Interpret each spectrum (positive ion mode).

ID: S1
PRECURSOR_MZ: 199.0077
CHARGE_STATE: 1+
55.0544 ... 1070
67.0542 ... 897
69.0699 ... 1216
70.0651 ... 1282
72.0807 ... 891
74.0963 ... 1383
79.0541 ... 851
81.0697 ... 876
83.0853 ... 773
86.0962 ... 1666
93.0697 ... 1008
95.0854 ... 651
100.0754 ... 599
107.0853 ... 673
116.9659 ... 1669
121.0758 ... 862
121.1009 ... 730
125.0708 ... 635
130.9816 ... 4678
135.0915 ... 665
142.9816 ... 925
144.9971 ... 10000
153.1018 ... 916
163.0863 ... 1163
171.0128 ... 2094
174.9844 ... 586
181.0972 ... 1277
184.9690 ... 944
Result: Losses from the precursor: CO to 171.0128. By mass alone: 79.0541 C6H7+. tR 19 s.

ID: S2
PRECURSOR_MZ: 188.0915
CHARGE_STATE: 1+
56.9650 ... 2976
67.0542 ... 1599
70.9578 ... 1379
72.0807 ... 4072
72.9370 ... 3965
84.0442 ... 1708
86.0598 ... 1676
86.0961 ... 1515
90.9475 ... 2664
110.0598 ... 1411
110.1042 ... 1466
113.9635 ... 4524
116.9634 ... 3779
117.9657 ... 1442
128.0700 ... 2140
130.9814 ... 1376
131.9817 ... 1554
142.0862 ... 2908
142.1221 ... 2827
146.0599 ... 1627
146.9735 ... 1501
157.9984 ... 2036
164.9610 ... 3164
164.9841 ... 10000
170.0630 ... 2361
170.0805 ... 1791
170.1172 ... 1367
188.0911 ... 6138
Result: Ion formula C8H14NO4+; adduct and structure open. This scan alone may not settle the call. Some main peaks are unassigned, so the spectrum may be mixed. tR 21 s.

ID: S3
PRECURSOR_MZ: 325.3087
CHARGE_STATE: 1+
55.0544 ... 7295 <C4H7+>
57.0701 ... 6968 <C4H9+>
67.0542 ... 8179 <C5H7+>
69.0699 ... 10000 <C5H9+>
71.0855 ... 5127 <C5H11+>
79.0542 ... 5308 <C6H7+>
81.0697 ... 8457 <C6H9+>
83.0854 ... 6860 <C6H11+>
85.1010 ... 2216 <C6H13+>
91.0541 ... 1768 <C7H7+>
93.0697 ... 6045 <C7H9+>
95.0853 ... 9009 <C7H11+>
97.0646 ... 3337 <C6H9O+>
97.1010 ... 5684 <C7H13+>
105.0698 ... 1960 <C8H9+>
107.0853 ... 4209 <C8H11+>
109.1010 ... 4351 <C8H13+>
111.1165 ... 1614 <C8H15+>
119.0855 ... 1769 <C9H11+>
121.1011 ... 5005 <C9H13+>
123.1165 ... 2135 <C9H15+>
125.0958 ... 1981 <C8H13O+>
135.1165 ... 4141 <C10H15+>
149.1321 ... 2363 <C11H17+>
275.2003 ... 2179
275.2725 ... 3494 <C20H35+ (loss of CH6O2)>
293.2103 ... 9443
293.2813 ... 2612
Result: Ion formula C21H41O2+; adduct and structure open. Class: Fatty Acyls. Estimated probability 0.95. tR 9 s.

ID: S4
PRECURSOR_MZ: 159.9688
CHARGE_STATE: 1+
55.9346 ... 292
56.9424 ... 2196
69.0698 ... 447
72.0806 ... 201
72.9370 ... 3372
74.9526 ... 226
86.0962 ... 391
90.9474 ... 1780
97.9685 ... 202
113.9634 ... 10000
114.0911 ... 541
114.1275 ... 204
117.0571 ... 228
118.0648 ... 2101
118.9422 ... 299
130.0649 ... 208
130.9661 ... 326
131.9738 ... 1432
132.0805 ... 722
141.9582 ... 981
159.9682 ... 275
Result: Likely inorganic or metal-containing ion. Estimated probability 0.80. tR 25 s.

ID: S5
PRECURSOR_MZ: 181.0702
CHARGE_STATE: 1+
53.0388 ... 590 <C4H5+>
55.0181 ... 406 <C3H3O+>
55.0544 ... 660 <C4H7+>
57.0336 ... 568 <C3H5O+>
67.0542 ... 582 <C5H7+>
69.0334 ... 1671 <C4H5O+>
69.0698 ... 515 <C5H9+>
70.0651 ... 562
71.0491 ... 375
79.0541 ... 999
81.0333 ... 10000 <C5H5O+>
81.0697 ... 716
83.0489 ... 518 <C5H7O+ (loss of CH6O5)>
84.0443 ... 366
85.0282 ... 1359 <C4H5O2+ (loss of C2H8O4)>
91.0540 ... 389
93.0697 ... 834
95.0853 ... 384
97.0646 ... 584
107.0488 ... 354
107.0852 ... 633
109.0282 ... 4961 <C6H5O2+ (loss of H8O4)>
121.1009 ... 645
125.0593 ... 450
135.0436 ... 408
135.0913 ... 359
135.1165 ... 403
153.1017 ... 392
Result: [M+H]+ of C6H12O6; a weak lead is myo-Inositol, OC1C(O)C(O)C(O)C(O)C1O or something close to it. Estimated probability 0.64. tR 4 s.
Chance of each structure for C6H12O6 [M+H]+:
- myo-Inositol, OC1C(O)C(O)C(O)C(O)C1O, p=0.64
- none of these, p=0.36

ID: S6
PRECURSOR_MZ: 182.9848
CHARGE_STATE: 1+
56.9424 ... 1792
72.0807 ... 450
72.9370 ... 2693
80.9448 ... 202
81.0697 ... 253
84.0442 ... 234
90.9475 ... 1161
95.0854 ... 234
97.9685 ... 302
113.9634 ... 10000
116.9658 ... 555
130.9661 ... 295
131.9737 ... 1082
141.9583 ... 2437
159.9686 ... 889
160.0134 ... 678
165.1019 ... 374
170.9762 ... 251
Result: Likely inorganic or metal-containing ion. Estimated probability 0.80. tR 25 s.

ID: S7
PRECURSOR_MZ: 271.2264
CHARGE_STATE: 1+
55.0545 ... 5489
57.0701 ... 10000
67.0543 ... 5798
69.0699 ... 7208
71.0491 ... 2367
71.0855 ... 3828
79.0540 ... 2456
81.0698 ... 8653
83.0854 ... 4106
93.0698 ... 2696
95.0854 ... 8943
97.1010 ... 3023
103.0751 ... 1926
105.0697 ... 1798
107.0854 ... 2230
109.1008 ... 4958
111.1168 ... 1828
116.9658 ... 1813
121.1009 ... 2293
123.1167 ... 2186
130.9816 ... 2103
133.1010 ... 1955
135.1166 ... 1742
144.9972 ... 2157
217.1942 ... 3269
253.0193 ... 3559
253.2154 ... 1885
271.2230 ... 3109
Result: Losses from the precursor: H2O to 253.2154, 3 H2O to 217.1942. By mass alone: 123.1167 C9H15+, 111.1168 C8H15+, 109.1008 C8H13+, 103.0751 C5H11O2+, 97.1010 C7H13+, 95.0854 C7H11+, 83.0854 C6H11+, 81.0698 C6H9+, 71.0855 C5H11+, 71.0491 C4H7O+, 69.0699 C5H9+, 67.0543 C5H7+, 57.0701 C4H9+, 55.0545 C4H7+. tR 19 s.

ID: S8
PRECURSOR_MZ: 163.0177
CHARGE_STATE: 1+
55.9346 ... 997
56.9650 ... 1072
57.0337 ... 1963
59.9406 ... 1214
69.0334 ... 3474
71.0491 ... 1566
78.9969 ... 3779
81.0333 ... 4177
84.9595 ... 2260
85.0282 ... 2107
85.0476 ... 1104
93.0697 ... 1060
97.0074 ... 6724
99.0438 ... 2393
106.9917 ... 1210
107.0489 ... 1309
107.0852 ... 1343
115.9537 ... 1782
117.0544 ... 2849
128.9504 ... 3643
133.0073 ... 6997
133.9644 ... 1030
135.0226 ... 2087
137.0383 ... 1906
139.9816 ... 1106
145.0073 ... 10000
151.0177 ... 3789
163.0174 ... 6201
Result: Losses from the precursor: H2O to 145.0073, CO to 135.0226, CH2O to 133.0073. By mass alone: 85.0282 C4H5O2+, 71.0491 C4H7O+, 69.0334 C4H5O+, 57.0337 C3H5O+. tR 24 s.

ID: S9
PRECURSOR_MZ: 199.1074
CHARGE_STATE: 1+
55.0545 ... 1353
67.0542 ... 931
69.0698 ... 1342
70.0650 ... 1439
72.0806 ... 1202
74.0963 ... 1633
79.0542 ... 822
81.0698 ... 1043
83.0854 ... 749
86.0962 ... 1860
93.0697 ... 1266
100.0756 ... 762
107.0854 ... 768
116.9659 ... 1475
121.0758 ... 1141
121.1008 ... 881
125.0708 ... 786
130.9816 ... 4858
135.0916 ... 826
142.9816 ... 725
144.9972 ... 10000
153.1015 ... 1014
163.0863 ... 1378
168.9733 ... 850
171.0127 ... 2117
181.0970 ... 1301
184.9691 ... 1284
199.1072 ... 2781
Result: Ion formula C9H15N2O3+; adduct and structure open. This scan alone may not settle the call. tR 18 s.

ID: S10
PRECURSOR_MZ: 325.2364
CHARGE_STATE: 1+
55.0545 ... 7583 <C4H7+>
57.0701 ... 6309 <C4H9+>
67.0543 ... 6147 <C5H7+>
69.0699 ... 10000 <C5H9+>
71.0855 ... 4258 <C5H11+>
79.0541 ... 3459 <C6H7+>
81.0697 ... 9121 <C6H9+>
83.0490 ... 1449 <C5H7O+>
83.0853 ... 6138 <C6H11+>
85.1008 ... 1543 <C6H13+>
93.0696 ... 5215 <C7H9+>
95.0854 ... 8101 <C7H11+>
97.0645 ... 1987 <C6H9O+>
97.1010 ... 6411 <C7H13+>
105.0697 ... 2043 <C8H9+>
107.0853 ... 4619 <C8H11+>
109.1010 ... 3323 <C8H13+>
111.1164 ... 1785 <C8H15+>
121.1008 ... 4961 <C9H13+>
123.1163 ... 2238 <C9H15+>
125.0957 ... 2010 <C8H13O+>
135.1164 ... 3320 <C10H15+>
149.1322 ... 1857 <C11H17+>
275.1998 ... 1647 <C18H27O2+ (loss of CH6O2)>
275.2730 ... 2097
293.2101 ... 9141 <C18H29O3+ (loss of CH4O)>
293.2830 ... 2277
307.2276 ... 1451
Result: A weak lead: FA 18:3;O2 methyl ester, C19H32O4, [M+H]+. Estimated probability 0.62. tR 12 s.

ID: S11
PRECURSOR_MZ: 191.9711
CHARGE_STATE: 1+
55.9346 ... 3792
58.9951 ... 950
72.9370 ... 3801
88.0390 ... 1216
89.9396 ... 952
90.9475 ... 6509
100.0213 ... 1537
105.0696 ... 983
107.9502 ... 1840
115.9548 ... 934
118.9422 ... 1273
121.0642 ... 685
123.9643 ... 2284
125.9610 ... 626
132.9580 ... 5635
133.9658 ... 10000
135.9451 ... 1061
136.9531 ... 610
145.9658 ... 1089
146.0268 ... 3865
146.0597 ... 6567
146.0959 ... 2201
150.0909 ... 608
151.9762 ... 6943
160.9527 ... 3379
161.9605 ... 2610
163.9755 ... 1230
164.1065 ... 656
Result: Likely inorganic or metal-containing ion. Estimated probability 0.80. tR 24 s.

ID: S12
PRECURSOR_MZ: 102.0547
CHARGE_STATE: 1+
56.0497 ... 3623 <C3H6N+ (loss of CH2O2)>
56.9650 ... 2053
57.0337 ... 1375 <C3H5O+ (loss of CH3NO)>
57.0449 ... 486
57.0701 ... 1520
58.0653 ... 602 <C3H8N+ (loss of CO2)>
60.0445 ... 3276 <C2H6NO+ (loss of C2H2O)>
70.0125 ... 467
72.0807 ... 350
74.0235 ... 690 <C2H4NO2+ (loss of C2H4)>
74.0600 ... 827 <C3H8NO+ (loss of CO)>
74.0963 ... 902
78.9969 ... 433
79.0177 ... 817
84.0442 ... 1647 <C4H6NO+ (loss of H2O)>
84.0807 ... 877
85.0282 ... 10000 <C4H5O2+ (loss of NH3)>
85.0646 ... 375
87.0677 ... 215
88.0230 ... 273
97.0074 ... 630
102.0548 ... 4136 <C4H8NO2+ precursor>
Result: C4H8NO2+; most likely C4H7NO2 as [M+H]+. No structure assigned. Estimated probability 0.73. tR 19 s.
Chance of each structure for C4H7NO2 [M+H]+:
- Acetoacetamide, CC(=O)CC(N)=O, p=0.19
- none of these, p=0.81

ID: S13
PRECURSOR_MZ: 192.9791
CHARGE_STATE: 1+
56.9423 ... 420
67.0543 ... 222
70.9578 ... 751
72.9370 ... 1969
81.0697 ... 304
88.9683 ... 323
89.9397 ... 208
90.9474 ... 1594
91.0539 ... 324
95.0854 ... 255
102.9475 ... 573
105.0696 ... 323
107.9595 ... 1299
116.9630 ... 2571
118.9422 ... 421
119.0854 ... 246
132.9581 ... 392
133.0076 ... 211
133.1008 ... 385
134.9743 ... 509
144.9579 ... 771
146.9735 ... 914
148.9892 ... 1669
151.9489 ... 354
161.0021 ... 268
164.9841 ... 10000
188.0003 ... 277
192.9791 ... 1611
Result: Reads as iron adduct ion (FeC4H9O5+). Estimated probability 0.93. tR 21 s.

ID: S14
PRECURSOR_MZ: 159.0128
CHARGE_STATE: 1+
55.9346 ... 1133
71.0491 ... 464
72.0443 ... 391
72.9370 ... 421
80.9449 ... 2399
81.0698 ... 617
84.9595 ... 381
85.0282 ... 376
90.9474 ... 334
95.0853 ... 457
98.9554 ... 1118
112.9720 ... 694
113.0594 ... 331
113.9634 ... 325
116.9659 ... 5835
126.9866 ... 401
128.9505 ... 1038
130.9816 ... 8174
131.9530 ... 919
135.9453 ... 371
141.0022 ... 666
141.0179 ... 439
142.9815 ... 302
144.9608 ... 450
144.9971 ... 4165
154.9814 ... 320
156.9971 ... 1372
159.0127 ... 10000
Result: Likely inorganic or metal-containing ion. Estimated probability 0.80. tR 18 s.

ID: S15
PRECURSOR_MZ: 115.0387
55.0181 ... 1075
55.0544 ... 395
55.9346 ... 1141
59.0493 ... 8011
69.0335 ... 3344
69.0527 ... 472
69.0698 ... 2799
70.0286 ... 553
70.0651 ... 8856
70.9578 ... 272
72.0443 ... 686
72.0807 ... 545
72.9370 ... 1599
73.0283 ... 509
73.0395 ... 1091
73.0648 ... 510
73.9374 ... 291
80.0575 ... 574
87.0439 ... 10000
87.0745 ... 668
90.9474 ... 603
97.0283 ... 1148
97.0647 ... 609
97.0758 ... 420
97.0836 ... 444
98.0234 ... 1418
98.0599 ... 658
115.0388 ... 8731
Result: Losses from the precursor: H2O to 97.0283, CO to 87.0439, CH2O2 to 69.0335, C2H4O2 to 55.0181. By mass alone: 97.0283 C5H5O2+, 87.0439 C4H7O2+, 73.0395 C2H5N2O+, 73.0283 C3H5O2+, 70.0286 C3H4NO+, 69.0335 C4H5O+, 59.0493 C3H7O+, 55.0181 C3H3O+. tR 23 s.

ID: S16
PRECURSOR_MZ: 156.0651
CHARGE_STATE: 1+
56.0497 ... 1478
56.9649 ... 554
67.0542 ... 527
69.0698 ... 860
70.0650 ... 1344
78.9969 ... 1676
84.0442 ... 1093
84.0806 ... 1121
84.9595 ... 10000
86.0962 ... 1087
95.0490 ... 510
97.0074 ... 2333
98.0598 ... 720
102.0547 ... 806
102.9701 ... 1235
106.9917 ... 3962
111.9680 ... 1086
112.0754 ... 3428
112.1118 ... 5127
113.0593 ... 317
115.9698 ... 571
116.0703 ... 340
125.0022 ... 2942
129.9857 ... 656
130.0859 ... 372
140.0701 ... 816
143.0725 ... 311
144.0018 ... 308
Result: Ion formula C7H10NO3+; adduct and structure open. This scan alone may not settle the call. Some main peaks are unassigned, so the spectrum may be mixed. tR 17 s.

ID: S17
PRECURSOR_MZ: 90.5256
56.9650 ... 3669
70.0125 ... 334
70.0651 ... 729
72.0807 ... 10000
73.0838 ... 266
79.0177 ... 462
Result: Unassigned. tR 22 s.

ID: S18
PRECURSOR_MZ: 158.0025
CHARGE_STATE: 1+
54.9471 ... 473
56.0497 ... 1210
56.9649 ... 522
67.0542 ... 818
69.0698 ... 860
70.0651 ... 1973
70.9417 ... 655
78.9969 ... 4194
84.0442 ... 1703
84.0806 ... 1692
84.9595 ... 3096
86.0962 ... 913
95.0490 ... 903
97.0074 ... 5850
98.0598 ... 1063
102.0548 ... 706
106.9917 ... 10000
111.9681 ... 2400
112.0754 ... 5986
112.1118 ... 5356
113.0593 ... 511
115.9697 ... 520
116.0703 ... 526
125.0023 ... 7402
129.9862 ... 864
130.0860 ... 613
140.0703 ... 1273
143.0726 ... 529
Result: Likely inorganic or metal-containing ion. This scan alone may not settle the call. Estimated probability 0.78. tR 24 s.

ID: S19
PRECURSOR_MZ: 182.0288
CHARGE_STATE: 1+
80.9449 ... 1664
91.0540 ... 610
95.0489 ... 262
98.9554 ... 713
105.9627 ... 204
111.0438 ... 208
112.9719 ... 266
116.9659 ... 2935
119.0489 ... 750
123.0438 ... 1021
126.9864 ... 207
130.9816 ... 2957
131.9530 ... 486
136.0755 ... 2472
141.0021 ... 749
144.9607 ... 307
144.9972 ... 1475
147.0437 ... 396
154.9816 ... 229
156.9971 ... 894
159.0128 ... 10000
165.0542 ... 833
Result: Likely inorganic or metal-containing ion. This scan alone may not settle the call. Estimated probability 0.78. tR 16 s.

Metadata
MS platform: Q Exactive
Method: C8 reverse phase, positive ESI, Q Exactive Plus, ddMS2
Run type: blank
Title: Mice GIMap Stomach Positive
